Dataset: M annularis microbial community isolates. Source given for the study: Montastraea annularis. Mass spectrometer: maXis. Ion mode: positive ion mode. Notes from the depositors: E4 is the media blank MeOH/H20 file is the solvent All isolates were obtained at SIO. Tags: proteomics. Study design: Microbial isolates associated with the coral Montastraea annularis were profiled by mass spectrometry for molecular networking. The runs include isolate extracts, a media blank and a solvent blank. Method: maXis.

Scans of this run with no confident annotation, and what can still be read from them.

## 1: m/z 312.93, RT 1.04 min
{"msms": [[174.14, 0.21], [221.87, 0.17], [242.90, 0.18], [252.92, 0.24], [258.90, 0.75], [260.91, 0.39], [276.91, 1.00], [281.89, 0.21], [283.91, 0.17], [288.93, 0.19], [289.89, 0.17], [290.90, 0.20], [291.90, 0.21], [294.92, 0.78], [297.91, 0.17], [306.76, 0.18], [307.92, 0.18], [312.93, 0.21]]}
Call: Reads as inorganic or metal-containing ion.

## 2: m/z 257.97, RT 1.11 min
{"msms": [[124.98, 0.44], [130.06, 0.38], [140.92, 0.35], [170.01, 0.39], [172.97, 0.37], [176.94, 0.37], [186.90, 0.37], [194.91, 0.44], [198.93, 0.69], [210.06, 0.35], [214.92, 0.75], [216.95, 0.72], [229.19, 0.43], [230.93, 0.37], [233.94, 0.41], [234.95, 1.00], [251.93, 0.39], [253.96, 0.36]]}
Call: Reads as inorganic or metal-containing ion.

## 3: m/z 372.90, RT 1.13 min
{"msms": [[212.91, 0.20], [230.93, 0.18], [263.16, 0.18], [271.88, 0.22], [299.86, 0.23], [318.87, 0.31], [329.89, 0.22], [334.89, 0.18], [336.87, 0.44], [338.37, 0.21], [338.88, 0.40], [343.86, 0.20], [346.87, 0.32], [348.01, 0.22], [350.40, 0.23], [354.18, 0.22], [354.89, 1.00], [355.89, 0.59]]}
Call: Reads as inorganic or metal-containing ion.
